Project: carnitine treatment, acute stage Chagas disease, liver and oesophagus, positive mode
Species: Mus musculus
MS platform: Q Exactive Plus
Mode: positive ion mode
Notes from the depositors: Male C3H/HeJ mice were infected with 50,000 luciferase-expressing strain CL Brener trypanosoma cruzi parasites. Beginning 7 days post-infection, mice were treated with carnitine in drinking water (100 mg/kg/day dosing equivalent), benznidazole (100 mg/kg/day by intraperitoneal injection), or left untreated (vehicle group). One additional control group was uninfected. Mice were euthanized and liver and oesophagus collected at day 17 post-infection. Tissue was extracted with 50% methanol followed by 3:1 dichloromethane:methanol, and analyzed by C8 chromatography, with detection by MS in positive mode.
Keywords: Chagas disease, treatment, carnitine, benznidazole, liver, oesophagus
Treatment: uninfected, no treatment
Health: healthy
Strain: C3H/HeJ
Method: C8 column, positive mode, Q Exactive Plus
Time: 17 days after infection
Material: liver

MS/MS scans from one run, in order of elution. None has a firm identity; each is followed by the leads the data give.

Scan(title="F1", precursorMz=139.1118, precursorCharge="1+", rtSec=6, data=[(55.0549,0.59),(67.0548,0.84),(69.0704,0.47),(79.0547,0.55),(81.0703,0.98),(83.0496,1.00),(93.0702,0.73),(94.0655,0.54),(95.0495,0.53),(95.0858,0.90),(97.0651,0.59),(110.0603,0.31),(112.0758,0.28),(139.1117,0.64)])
Mass differences fit C3H6 to 97.0651, C2H6O to 93.0702, C4H8 to 83.0496. Small ions: 97.0651 C6H9O+, 95.0858 C7H11+, 95.0495 C6H7O+, 94.0655 C6H8N+, 93.0702 C7H9+, 83.0496 C5H7O+, 81.0703 C6H9+, 79.0547 C6H7+, 69.0704 C5H9+, 67.0548 C5H7+, 55.0549 C4H7+.

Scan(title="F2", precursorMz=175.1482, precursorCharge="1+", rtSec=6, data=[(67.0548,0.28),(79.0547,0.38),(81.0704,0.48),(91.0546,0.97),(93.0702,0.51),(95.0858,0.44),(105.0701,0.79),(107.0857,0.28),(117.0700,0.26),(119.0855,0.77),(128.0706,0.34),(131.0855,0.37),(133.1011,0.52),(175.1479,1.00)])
Mass differences fit C3H6 to 133.1011, C4H8 to 119.0855, C5H8 to 107.0857. Small ions: 133.1011 C10H13+, 131.0855 C10H11+, 119.0855 C9H11+, 117.0700 C9H9+, 107.0857 C8H11+, 105.0701 C8H9+, 95.0858 C7H11+, 93.0702 C7H9+, 91.0546 C7H7+, 81.0704 C6H9+, 79.0547 C6H7+, 67.0548 C5H7+.

Scan(title="F3", precursorMz=325.3098, precursorCharge="1+", rtSec=6, data=[(55.0550,0.75,"C4H7+"),(57.0706,0.51,"C4H9+"),(67.0548,1.00,"C5H7+"),(69.0705,0.82,"C5H9+"),(71.0861,0.37,"C5H11+"),(79.0547,0.40,"C6H7+"),(81.0703,0.95,"C6H9+"),(83.0860,0.56,"C6H11+"),(93.0702,0.40,"C7H9+"),(95.0859,0.69,"C7H11+"),(97.1015,0.41,"C7H13+"),(107.0858,0.32,"C8H11+"),(109.1013,0.35,"C8H13+"),(121.1013,0.27,"C9H13+")])
The ion is C21H41O2+. (p = 0.95)

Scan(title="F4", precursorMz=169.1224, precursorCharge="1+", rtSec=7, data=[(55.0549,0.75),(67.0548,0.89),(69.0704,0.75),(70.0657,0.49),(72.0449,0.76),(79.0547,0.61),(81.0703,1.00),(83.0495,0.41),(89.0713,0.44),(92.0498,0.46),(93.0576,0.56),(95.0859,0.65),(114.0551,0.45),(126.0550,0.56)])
Small ions: 95.0859 C7H11+, 83.0495 C5H7O+, 81.0703 C6H9+, 79.0547 C6H7+, 69.0704 C5H9+, 67.0548 C5H7+, 55.0549 C4H7+.

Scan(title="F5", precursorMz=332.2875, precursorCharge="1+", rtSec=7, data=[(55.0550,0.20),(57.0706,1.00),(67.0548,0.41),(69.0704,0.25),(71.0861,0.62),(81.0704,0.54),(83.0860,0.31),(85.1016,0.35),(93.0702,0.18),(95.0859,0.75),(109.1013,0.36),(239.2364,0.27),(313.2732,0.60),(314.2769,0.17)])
Best ion formula, uncertain: C19H39O4+. What was isolated is the M+1 isotope of that ion. (p = 0.62)

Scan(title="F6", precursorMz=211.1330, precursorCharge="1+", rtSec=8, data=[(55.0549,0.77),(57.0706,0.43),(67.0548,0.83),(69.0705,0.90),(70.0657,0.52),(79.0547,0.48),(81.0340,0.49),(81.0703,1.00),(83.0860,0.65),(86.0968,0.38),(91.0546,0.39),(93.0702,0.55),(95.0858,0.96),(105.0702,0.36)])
Small ions: 105.0702 C8H9+, 95.0858 C7H11+, 93.0702 C7H9+, 91.0546 C7H7+, 86.0968 C5H12N+, 83.0860 C6H11+, 81.0703 C6H9+, 81.0340 C5H5O+, 79.0547 C6H7+, 69.0705 C5H9+, 67.0548 C5H7+, 57.0706 C4H9+, 55.0549 C4H7+.

Scan(title="F7", precursorMz=182.0814, precursorCharge="1+", rtSec=8, data=[(55.0186,0.48,"C3H3O+ loss of C6H9NO2"),(55.0550,0.57,"C4H7+ loss of C5H5NO3"),(67.0548,1.00,"C5H7+ loss of C4H5NO3"),(69.0704,0.52,"C5H9+ loss of C4H3NO3"),(79.0547,0.93,"C6H7+ loss of C3H5NO3"),(81.0340,0.52,"C5H5O+ loss of C4H7NO2"),(81.0704,1.00,"C6H9+ loss of C3H3NO3"),(93.0702,0.75,"C7H9+ loss of C2H3NO3"),(95.0858,0.84,"C7H11+ loss of C2HNO3"),(97.0651,0.46,"C6H9O+ loss of C3H3NO2"),(107.0857,0.61,"C8H11+ loss of CHNO3"),(108.0446,0.48,"C6H6NO+ loss of C3H6O2"),(121.1012,0.59),(154.0861,0.69,"C8H12NO2+ loss of CO")])
Best ion formula, uncertain: C9H12NO3+. (p = 0.54)

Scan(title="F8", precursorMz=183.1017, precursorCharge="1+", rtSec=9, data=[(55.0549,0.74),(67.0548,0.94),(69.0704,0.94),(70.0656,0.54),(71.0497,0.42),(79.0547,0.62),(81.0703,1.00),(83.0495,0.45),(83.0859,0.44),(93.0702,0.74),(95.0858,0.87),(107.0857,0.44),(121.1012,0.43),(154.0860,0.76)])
Small ions: 121.1012 C9H13+, 107.0857 C8H11+, 95.0858 C7H11+, 93.0702 C7H9+, 83.0859 C6H11+, 83.0495 C5H7O+, 81.0703 C6H9+, 79.0547 C6H7+, 71.0497 C4H7O+, 69.0704 C5H9+, 67.0548 C5H7+, 55.0549 C4H7+.

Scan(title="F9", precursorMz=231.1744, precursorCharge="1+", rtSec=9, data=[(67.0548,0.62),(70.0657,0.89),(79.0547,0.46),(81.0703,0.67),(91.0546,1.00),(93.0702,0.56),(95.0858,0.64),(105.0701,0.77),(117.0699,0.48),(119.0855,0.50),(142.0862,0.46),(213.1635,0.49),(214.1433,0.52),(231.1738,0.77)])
Mass differences fit H2O to 213.1635. Small ions: 119.0855 C9H11+, 117.0699 C9H9+, 105.0701 C8H9+, 95.0858 C7H11+, 93.0702 C7H9+, 91.0546 C7H7+, 81.0703 C6H9+, 79.0547 C6H7+, 67.0548 C5H7+.

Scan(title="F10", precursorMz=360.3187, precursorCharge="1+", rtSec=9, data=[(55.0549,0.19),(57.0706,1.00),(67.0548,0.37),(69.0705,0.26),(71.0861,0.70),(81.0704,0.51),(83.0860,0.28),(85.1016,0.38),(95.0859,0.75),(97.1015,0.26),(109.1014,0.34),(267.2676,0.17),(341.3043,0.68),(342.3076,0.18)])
Tentatively the lipid MG 18:0 (C21H42O4, [M+H]+). What was isolated is the M+1 isotope of that ion. (p = 0.62)

Scan(title="F11", precursorMz=347.2942, precursorCharge="1+", rtSec=9, data=[(67.0548,0.86,"C5H7+"),(69.0705,0.36,"C5H9+"),(79.0547,0.54,"C6H7+"),(81.0703,1.00,"C6H9+"),(91.0546,0.36,"C7H7+"),(93.0703,0.74,"C7H9+"),(95.0858,0.91,"C7H11+"),(105.0701,0.48,"C8H9+"),(107.0858,0.43,"C8H11+"),(109.1014,0.42,"C8H13+"),(119.0857,0.30,"C9H11+"),(121.1012,0.60,"C9H13+"),(135.1167,0.37,"C10H15+"),(347.2935,0.84,"C23H39O2+ (precursor)")])
Likely the lipid FA 23:4 (C23H38O2, [M+H]+). (p = 0.72)

Scan(title="F12", precursorMz=379.2839, precursorCharge="1+", rtSec=9, data=[(55.0549,0.50,"C4H7+"),(57.0706,0.44,"C4H9+"),(67.0548,0.61,"C5H7+"),(69.0705,0.64,"C5H9+"),(79.0547,0.49,"C6H7+"),(81.0704,0.96,"C6H9+"),(83.0860,0.54,"C6H11+"),(91.0547,0.45,"C7H7+"),(93.0702,0.53,"C7H9+"),(95.0857,1.00,"C7H11+"),(105.0700,0.46,"C8H9+"),(119.0857,0.48,"C9H11+"),(287.2365,0.53,"C20H31O+ loss of C3H8O3"),(379.2847,0.46,"C23H39O4+ (precursor)")])
Best ion formula, uncertain: C23H39O4+.

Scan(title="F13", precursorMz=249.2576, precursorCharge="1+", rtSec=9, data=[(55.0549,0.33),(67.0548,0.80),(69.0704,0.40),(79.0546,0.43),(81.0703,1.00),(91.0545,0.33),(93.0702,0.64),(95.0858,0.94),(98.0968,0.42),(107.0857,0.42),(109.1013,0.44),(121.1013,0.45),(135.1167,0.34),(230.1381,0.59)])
Small ions: 135.1167 C10H15+, 121.1013 C9H13+, 109.1013 C8H13+, 107.0857 C8H11+, 95.0858 C7H11+, 93.0702 C7H9+, 81.0703 C6H9+, 79.0546 C6H7+, 69.0704 C5H9+, 67.0548 C5H7+, 55.0549 C4H7+.

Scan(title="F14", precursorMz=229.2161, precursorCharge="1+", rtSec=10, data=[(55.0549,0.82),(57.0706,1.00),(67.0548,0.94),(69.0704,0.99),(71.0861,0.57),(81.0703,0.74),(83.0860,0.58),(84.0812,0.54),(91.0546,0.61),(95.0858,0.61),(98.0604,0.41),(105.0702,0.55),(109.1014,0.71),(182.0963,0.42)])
Small ions: 83.0860 C6H11+, 71.0861 C5H11+, 69.0704 C5H9+, 57.0706 C4H9+, 55.0549 C4H7+.

Scan(title="F15", precursorMz=309.2419, precursorCharge="1+", rtSec=10, data=[(55.0549,0.51,"C4H7+"),(57.0706,0.47,"C4H9+"),(67.0548,0.94,"C5H7+"),(69.0704,0.72,"C5H9+"),(71.0861,0.36,"C5H11+"),(79.0547,0.40,"C6H7+"),(81.0703,1.00,"C6H9+"),(83.0860,0.42,"C6H11+"),(93.0703,0.52,"C7H9+"),(95.0858,0.87,"C7H11+"),(97.1014,0.41,"C7H13+"),(107.0857,0.36,"C8H11+"),(109.1012,0.42,"C8H13+"),(277.2148,0.35)])
Tentatively the lipid FA 18:3;O methyl ester (C19H32O3, [M+H]+). (p = 0.62)

Scan(title="F16", precursorMz=206.0810, precursorCharge="1+", rtSec=10, data=[(55.0549,0.38,"C4H7+ loss of C7H5NO3"),(67.0548,0.79,"C5H7+ loss of C6H5NO3"),(69.0704,0.42,"C5H9+ loss of C6H3NO3"),(79.0547,0.67,"C6H7+ loss of C5H5NO3"),(81.0339,0.37,"C5H5O+ loss of C6H7NO2"),(81.0703,1.00,"C6H9+ loss of C5H3NO3"),(91.0545,0.60,"C7H7+ loss of C4H5NO3"),(93.0702,0.81,"C7H9+ loss of C4H3NO3"),(95.0494,0.50,"C6H7O+ loss of C5H5NO2"),(95.0858,0.87),(105.0700,0.55,"C8H9+ loss of C3H3NO3"),(107.0857,0.48,"C8H11+ loss of C3HNO3"),(109.1013,0.38),(119.0855,0.41,"C9H11+ loss of C2HNO3")])
Best ion formula, uncertain: C11H12NO3+. The call may need more than this one scan. (p = 0.81)

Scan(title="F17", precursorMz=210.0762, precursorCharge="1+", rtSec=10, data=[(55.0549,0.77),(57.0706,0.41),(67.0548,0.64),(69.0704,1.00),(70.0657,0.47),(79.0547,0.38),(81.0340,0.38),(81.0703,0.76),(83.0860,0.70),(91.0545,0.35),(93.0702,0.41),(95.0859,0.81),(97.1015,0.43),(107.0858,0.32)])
Mass differences fit C5H7NO3 to 81.0340. Tentative formulas, best first: C10H12NO4+ (91% of fragment height). Assuming C10H12NO4+: assigned ions: 107.0858 C8H11+, 95.0859 C7H11+, 93.0702 C7H9+, 91.0545 C7H7+, 81.0703 C6H9+, 81.0340 C5H5O+, 79.0547 C6H7+, 70.0657 C4H8N+, 69.0704 C5H9+, 67.0548 C5H7+, 57.0706 C4H9+, 55.0549 C4H7+.

Scan(title="F18", precursorMz=130.0500, rtSec=11, data=[(56.0501,0.04),(69.0704,0.03),(82.0656,0.03),(84.0448,1.00,"C4H6NO+ loss of CH2O2"),(84.0812,0.05),(85.0481,0.04),(86.0968,0.35),(128.0704,0.02),(130.0498,0.11,"C5H8NO3+ (precursor)")])
[M+H]+ of C5H7NO3; probably Pyroglutamic acid, O=C1CCC(C(=O)O)N1 or a near isomer. (p = 0.77).
Chance of each structure for C5H7NO3 [M+H]+: Pyroglutamic acid, O=C1CCC(C(=O)O)N1, p=0.39; 4-hydroxy-2,3-dihydro-1H-pyrrole-2-carboxylic acid, O=C(O)C1CC(O)=CN1, p=0.03; something else, p=0.58

Scan(title="F19", precursorMz=295.2628, precursorCharge="1+", rtSec=12, data=[(55.0549,0.70,"C4H7+"),(57.0705,0.37,"C4H9+"),(67.0548,0.65,"C5H7+"),(69.0704,1.00,"C5H9+"),(81.0703,0.88,"C6H9+"),(83.0859,0.69,"C6H11+"),(93.0701,0.42,"C7H9+"),(95.0858,0.84,"C7H11+"),(97.1014,0.57,"C7H13+ loss of C12H22O2"),(107.0857,0.29,"C8H11+ loss of C11H24O2"),(109.1013,0.47,"C8H13+ loss of C11H22O2"),(121.1011,0.31,"C9H13+ loss of C10H22O2"),(245.2258,0.47,"C18H29+ loss of CH6O2"),(263.2362,0.50,"C18H31O+ loss of CH4O")])
Tentatively the lipid FA 18:1;O methyl ester (C19H36O3, [M+H-H2O]+). (p = 0.66)

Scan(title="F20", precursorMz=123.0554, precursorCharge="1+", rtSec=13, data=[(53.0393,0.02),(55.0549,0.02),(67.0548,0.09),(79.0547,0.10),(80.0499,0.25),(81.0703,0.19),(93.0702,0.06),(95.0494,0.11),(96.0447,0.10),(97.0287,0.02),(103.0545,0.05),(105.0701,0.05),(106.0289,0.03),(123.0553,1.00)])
[M+H]+ of C6H6N2O, probably Nicotinamide, NC(=O)c1cccnc1.

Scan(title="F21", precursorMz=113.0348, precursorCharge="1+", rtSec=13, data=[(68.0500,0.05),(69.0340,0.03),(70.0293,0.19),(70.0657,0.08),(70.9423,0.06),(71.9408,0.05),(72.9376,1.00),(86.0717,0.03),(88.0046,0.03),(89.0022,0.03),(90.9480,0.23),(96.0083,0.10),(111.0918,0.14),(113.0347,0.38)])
The ion is C4H5N2O2+. This scan alone may not settle the call. Much of the strong signal is not assigned to this ion.

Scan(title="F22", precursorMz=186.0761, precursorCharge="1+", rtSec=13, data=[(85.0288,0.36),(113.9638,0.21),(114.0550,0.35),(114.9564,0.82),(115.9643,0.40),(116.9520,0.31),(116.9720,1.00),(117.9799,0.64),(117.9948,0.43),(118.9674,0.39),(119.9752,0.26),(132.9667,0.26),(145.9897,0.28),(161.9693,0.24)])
The ion is C8H12NO4+. This scan alone may not settle the call. Much of the strong signal is not assigned to this ion.

Scan(title="F23", precursorMz=116.0708, precursorCharge="1+", rtSec=13, data=[(55.0549,0.03),(58.0658,0.05,"C3H8N+ loss of C2H2O2"),(59.0498,0.02),(59.0736,0.06),(70.0657,1.00,"C4H8N+ loss of CH2O2"),(71.0689,0.05),(72.0813,0.21,"C4H10N+ loss of CO2"),(72.9376,0.04),(73.9380,0.02),(74.9381,0.07),(87.0444,0.03),(114.0663,0.08),(114.0914,0.03),(116.0706,0.17,"C5H10NO2+ (precursor)")])
Tentatively Proline, O=C(O)C1CCCN1 (C5H9NO2, [M+H]+). Likely class: Carboxylic acids and derivatives. (p = 0.67).
Chance of each structure for C5H9NO2 [M+H]+: Proline, O=C(O)C1CCCN1, p=0.67; 2-imino-3-methylbutanoic acid, CC(C)C(=N)C(=O)O, p=0.04; 2-(prop-1-enylamino)acetic acid, CC=CNCC(=O)O, p=0.03; something else, p=0.26

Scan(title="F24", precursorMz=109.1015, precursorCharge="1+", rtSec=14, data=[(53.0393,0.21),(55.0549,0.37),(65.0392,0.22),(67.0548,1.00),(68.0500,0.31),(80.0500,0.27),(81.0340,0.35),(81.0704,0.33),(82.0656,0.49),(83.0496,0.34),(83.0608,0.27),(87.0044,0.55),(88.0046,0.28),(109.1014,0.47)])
The ion is C8H13+. This scan alone may not settle the call.

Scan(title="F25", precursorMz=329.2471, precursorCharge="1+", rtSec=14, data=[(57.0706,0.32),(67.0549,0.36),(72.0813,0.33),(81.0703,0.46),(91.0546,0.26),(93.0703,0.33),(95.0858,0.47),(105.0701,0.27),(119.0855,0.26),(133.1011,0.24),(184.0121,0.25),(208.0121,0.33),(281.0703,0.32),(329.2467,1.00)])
Small ions: 133.1011 C10H13+, 119.0855 C9H11+, 105.0701 C8H9+, 95.0858 C7H11+, 93.0703 C7H9+, 91.0546 C7H7+, 81.0703 C6H9+, 72.0813 C4H10N+, 67.0549 C5H7+, 57.0706 C4H9+.

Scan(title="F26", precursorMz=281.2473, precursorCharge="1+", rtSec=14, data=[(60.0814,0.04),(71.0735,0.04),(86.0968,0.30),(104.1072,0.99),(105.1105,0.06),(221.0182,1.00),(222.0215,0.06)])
No annotation.

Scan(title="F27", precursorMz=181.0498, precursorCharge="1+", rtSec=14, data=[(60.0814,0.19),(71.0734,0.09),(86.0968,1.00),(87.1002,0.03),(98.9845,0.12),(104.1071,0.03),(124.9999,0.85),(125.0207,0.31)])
Unknown.

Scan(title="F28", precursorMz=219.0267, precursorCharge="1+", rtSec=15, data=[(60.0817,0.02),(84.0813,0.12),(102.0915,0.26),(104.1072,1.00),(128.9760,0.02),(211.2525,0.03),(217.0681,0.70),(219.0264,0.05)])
Unknown.

Scan(title="F29", precursorMz=307.0436, precursorCharge="1+", rtSec=16, data=[(72.0816,0.02),(74.0610,0.02),(84.0446,0.02),(84.0809,0.07,"C5H10N+"),(85.0287,0.02),(135.9540,0.02),(174.0381,0.03),(175.0014,0.52,"C5H4KN4O+ loss of C5H8O4"),(176.9997,0.03),(185.9593,0.08),(248.2083,0.02),(305.0843,0.04),(307.0431,1.00,"C10H12KN4O5+ (precursor)")])
[M+K]+ of C10H12N4O5, probably Inosine, O=c1nc[nH]c2c1ncn2C1OC(CO)C(O)C1O. Another ion of the same compound would help confirm this. (p = 0.71)
